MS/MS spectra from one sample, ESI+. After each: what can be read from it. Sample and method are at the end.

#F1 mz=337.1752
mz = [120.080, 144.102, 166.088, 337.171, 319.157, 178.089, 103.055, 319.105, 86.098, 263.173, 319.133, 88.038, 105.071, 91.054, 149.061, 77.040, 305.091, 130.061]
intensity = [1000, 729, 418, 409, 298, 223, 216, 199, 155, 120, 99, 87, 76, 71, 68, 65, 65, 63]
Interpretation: By mass alone: 105.071 C8H9+, 103.055 C8H7+, 91.054 C7H7+, 88.038 C3H6NO2+, 77.040 C6H5+. tR 900 s.

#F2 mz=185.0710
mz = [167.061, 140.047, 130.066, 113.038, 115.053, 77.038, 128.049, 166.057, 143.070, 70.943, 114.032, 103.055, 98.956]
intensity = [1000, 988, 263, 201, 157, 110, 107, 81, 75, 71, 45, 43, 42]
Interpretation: Losses from the precursor: H2O to 167.061. By mass alone: 130.066 C9H8N+, 128.049 C9H6N+. tR 900 s.

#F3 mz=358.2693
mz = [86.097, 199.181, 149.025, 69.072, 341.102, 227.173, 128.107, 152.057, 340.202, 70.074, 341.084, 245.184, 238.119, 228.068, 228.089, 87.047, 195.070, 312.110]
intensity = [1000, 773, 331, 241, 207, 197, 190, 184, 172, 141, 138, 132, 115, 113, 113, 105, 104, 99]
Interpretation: Likely formula C18H35N3O4 ([M+H]+, ion C18H36N3O4+). Estimated probability 0.78. tR 918 s.
Peak formulas, by exact mass: m/z 86.097 C5H12N+; m/z 128.107 C7H14NO+; m/z 199.181 C11H23N2O+ loss of C7H13NO3; m/z 245.184 C12H25N2O3+ loss of C6H11NO
Chance of each structure for C18H35N3O4 [M+H]+: Leu-leu-leu, CC(C)CC(N)C(=O)NC(CC(C)C)C(=O)NC(CC(C)C)C(=O)O (0.18); Ile-Ile-Ile, CCC(C)C(N)C(=O)NC(C(=O)NC(C(=O)O)C(C)CC)C(C)CC (0.09); Leu-Ile-Ile, CCC(C)C(NC(=O)C(NC(=O)C(N)CC(C)C)C(C)CC)C(=O)O (0.07); Ile-Leu-Leu, CCC(C)C(N)C(=O)NC(CC(C)C)C(=O)NC(CC(C)C)C(=O)O (0.06); Leu-Leu-Ile, CCC(C)C(NC(=O)C(CC(C)C)NC(=O)C(N)CC(C)C)C(=O)O (0.05); something else (0.55)

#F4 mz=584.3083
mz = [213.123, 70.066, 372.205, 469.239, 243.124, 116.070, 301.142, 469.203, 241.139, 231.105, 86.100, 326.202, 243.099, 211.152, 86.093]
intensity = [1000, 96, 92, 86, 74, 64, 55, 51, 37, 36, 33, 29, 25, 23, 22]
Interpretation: By mass alone: 116.070 C5H10NO2+, 70.066 C4H8N+. tR 916 s.

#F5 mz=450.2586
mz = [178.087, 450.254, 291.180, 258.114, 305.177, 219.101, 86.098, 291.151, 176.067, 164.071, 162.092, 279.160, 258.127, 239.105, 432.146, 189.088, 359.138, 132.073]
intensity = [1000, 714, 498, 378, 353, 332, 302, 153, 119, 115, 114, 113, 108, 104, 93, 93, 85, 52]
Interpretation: Tentative formulas, best first: C23H36N3O6+, score 0.11. By mass alone: 86.098 C5H12N+. tR 912 s.

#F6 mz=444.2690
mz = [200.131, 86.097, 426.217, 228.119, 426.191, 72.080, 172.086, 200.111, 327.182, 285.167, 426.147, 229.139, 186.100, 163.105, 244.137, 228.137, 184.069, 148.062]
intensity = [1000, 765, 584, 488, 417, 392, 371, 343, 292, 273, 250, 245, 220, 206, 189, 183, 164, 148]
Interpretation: By mass alone: 86.097 C5H12N+, 72.080 C4H10N+. tR 909 s.

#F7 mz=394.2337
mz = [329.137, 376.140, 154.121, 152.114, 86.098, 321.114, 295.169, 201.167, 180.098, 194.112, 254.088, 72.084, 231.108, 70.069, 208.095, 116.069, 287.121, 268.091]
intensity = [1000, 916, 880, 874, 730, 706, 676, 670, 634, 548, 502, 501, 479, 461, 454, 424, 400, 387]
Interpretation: Best ion formula, uncertain: C18H33N3NaO5+. This scan alone may not settle the call. tR 904 s.

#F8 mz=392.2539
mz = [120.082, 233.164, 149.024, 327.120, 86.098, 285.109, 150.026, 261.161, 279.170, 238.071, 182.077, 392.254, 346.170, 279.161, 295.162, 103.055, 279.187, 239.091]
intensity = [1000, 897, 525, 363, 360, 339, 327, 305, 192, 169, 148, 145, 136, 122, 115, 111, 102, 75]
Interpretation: Likely formula C21H33N3O4 ([M+H]+, ion C21H34N3O4+). Estimated probability 0.79. tR 900 s.
Peak formulas, by exact mass: m/z 103.055 C8H7+; m/z 120.082 C8H10N+; m/z 149.024 C8H5O3+; m/z 233.164 C14H21N2O+ loss of C7H13NO3; m/z 261.161 C15H21N2O2+ loss of C6H13NO2; m/z 279.161 C16H23O4+ loss of C5H11N3; m/z 279.170 C15H23N2O3+ loss of C6H11NO; m/z 279.187 C19H23N2+ loss of C2H11NO4; m/z 392.254 C21H34N3O4+ (precursor)
Chance of each structure for C21H33N3O4 [M+H]+: Leu-Phe-Leu, CC(C)CC(N)C(=O)NC(Cc1ccccc1)C(=O)NC(CC(C)C)C(=O)O (0.10); Phe-Leu-Leu, CC(C)CC(NC(=O)C(CC(C)C)NC(=O)C(N)Cc1ccccc1)C(=O)O (0.06); Leu-Phe-Ile, CCC(C)C(NC(=O)C(Cc1ccccc1)NC(=O)C(N)CC(C)C)C(=O)O (0.06); Phe-Leu-Ile, CCC(C)C(NC(=O)C(CC(C)C)NC(=O)C(N)Cc1ccccc1)C(=O)O (0.06); Phe-Ile-Leu, CCC(C)C(NC(=O)C(N)Cc1ccccc1)C(=O)NC(CC(C)C)C(=O)O (0.05); something else (0.67)

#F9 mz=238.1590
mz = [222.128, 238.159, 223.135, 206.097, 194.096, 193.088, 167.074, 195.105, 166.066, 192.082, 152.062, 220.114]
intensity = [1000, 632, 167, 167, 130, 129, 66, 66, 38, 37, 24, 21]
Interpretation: Likely formula C17H19N ([M+H]+, ion C17H20N+). Estimated probability 0.89. tR 899 s.
Peak formulas, by exact mass: m/z 194.096 C14H12N+ loss of C3H8; m/z 222.128 C16H16N+ loss of CH4; m/z 238.159 C17H20N+ (precursor)

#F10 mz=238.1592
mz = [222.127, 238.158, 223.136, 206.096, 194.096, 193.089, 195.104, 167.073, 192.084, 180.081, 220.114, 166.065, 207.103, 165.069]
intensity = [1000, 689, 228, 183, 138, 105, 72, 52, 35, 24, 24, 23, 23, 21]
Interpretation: Likely formula C17H19N ([M+H]+, ion C17H20N+). Estimated probability 0.89. tR 900 s.
Peak formulas, by exact mass: m/z 194.096 C14H12N+ loss of C3H8; m/z 222.127 C16H16N+ loss of CH4; m/z 238.158 C17H20N+ (precursor)

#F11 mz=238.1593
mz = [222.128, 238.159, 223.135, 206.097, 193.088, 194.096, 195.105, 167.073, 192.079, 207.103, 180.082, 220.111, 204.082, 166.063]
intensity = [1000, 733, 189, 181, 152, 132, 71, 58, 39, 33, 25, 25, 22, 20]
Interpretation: Likely formula C17H19N ([M+H]+, ion C17H20N+). Estimated probability 0.89. tR 902 s.
Peak formulas, by exact mass: m/z 194.096 C14H12N+ loss of C3H8; m/z 222.128 C16H16N+ loss of CH4; m/z 238.159 C17H20N+ (precursor)

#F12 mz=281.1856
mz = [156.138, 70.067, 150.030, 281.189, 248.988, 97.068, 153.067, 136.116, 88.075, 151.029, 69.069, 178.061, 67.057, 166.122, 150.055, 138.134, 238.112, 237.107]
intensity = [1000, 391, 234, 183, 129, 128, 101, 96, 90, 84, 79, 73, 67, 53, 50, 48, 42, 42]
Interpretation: By mass alone: 88.075 C4H10NO+, 69.069 C5H9+. tR 908 s.

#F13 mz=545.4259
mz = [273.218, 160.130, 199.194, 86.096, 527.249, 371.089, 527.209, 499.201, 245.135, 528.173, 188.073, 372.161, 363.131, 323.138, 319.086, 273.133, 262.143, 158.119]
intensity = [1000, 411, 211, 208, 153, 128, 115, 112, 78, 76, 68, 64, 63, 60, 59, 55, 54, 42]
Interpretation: Composition C28H57N4O6+; not identified further. This scan alone may not settle the call. Estimated probability 0.95. tR 913 s.
Peak formulas, by exact mass: m/z 86.096 C5H12N+; m/z 158.119 C8H16NO2+; m/z 262.143 C15H20NO3+; m/z 273.218 C14H29N2O3+

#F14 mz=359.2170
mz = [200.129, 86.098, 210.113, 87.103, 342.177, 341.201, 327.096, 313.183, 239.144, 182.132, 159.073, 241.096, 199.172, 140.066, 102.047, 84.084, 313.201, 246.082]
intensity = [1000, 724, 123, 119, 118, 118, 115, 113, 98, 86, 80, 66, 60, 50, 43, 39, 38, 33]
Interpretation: Best ion formula, uncertain: C17H31N2O6+. This scan alone may not settle the call. Estimated probability 0.86. tR 904 s.
Peak formulas, by exact mass: m/z 86.098 C5H12N+; m/z 200.129 C10H18NO3+ loss of C7H13NO3; m/z 210.113 C11H16NO3+ loss of C6H15NO3

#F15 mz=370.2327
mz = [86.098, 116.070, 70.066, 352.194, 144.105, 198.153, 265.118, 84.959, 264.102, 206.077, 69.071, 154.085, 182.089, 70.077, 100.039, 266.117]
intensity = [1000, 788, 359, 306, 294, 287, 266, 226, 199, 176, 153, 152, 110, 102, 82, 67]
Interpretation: By mass alone: 116.070 C5H10NO2+, 70.066 C4H8N+, 69.071 C5H9+. tR 913 s.

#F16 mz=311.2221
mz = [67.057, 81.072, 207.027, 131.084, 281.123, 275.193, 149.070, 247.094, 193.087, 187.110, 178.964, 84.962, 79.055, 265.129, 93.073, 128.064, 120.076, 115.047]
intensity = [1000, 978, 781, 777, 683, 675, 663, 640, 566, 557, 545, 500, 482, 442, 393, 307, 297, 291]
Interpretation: Best ion formula, uncertain: C18H31O4+. Another ion of the same compound would help confirm this. Some main peaks are unassigned, so the spectrum may be mixed. tR 915 s.

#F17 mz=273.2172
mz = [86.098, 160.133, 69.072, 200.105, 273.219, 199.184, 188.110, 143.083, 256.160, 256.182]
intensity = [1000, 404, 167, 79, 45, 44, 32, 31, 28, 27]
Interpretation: Tentative formulas, best first: C14H29N2O3+, score 0.49. By mass alone: 86.098 C5H12N+. tR 909 s.

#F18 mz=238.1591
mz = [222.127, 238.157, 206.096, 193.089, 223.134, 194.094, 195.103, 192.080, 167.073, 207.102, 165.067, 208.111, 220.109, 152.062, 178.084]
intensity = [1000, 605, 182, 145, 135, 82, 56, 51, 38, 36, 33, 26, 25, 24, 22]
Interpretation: Tentative formulas, best first: C17H20N+, score 0.91. Top candidate: [M+H]+ of C17H19N. tR 904 s.

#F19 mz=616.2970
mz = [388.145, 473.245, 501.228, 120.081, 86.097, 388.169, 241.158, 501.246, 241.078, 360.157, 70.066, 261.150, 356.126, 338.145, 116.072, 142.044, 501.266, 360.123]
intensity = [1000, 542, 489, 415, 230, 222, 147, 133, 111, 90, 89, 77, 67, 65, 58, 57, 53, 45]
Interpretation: By mass alone: 120.081 C8H10N+, 86.097 C5H12N+, 70.066 C4H8N+. tR 905 s.

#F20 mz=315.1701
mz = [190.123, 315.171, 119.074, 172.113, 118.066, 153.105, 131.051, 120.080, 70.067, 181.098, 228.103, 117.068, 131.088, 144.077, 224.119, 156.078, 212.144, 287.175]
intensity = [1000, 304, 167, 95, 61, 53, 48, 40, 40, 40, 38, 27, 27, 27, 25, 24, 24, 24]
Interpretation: Likely formula C18H22N2O3 ([M+H]+, ion C18H23N2O3+). Estimated probability 0.80. tR 905 s.
Peak formulas, by exact mass: m/z 118.066 C8H8N+ loss of C10H15NO3; m/z 172.113 C12H14N+ loss of C6H9NO3; m/z 190.123 C12H16NO+ loss of C6H7NO2; m/z 315.171 C18H23N2O3+ (precursor)

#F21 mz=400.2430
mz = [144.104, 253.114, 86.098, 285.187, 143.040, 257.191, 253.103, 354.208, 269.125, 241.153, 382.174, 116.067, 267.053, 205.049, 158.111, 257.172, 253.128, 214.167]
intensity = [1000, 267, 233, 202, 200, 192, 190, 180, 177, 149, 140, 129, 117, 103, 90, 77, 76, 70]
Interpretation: Best ion formula, uncertain: C19H34N3O6+. Another ion of the same compound would help confirm this. tR 909 s.

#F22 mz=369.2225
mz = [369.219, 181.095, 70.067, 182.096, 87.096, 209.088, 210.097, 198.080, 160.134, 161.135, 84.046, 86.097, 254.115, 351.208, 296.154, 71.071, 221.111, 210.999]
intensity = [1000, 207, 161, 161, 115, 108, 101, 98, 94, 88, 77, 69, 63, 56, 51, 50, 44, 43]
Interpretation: By mass alone: 160.134 C8H18NO2+, 86.097 C5H12N+. tR 904 s.

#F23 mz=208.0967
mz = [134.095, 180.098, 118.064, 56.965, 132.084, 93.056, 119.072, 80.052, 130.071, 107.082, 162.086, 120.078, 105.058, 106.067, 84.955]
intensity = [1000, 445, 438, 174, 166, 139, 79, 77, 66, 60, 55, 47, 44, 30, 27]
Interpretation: Composition C11H14NO3+; not identified further. tR 915 s.

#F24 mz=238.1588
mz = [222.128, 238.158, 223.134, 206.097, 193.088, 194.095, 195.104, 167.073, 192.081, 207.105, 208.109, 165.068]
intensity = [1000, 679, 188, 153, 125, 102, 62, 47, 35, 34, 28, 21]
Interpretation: Likely formula C17H19N ([M+H]+, ion C17H20N+). Estimated probability 0.89. tR 903 s.
Peak formulas, by exact mass: m/z 194.095 C14H12N+ loss of C3H8; m/z 222.128 C16H16N+ loss of CH4; m/z 238.158 C17H20N+ (precursor)

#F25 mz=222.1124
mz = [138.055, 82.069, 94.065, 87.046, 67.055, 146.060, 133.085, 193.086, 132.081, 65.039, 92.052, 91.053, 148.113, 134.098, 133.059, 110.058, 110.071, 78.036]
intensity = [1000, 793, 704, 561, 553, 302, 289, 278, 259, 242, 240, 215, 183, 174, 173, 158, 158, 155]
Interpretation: Likely formula C12H15NO3 ([M+H]+, ion C12H16NO3+). Estimated probability 0.74. tR 917 s.
Peak formulas, by exact mass: m/z 65.039 C5H5+ loss of C7H11NO3; m/z 67.055 C5H7+ loss of C7H9NO3; m/z 94.065 C6H8N+ loss of C6H8O3; m/z 132.081 C9H10N+ loss of C3H6O3; m/z 134.098 C9H12N+ loss of C3H4O3; m/z 138.055 C7H8NO2+ loss of C5H8O; m/z 146.060 C9H8NO+ loss of C3H8O2; m/z 148.113 C10H14N+ loss of C2H2O3; m/z 193.086 C11H13O3+ loss of CH3N
Chance of each structure for C12H15NO3 [M+H]+: CC(C)CC1C(=O)OCc2ccc(C=O)n21 (0.11); CCC(C)C1C(=O)OCc2ccc(C=O)n21 (0.08); something else (0.81)

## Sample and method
Source given for the study: vinegar
Acquired on: Agilent 5977B,  TripleTOF5600
Material: commercial vinegar
Dataset: Comprehensive Metabolomic Comparison of Five Cereal Vinegars Using Non-Targeted and Chemical Isotope Labeling LC-MS Analysis
Accession: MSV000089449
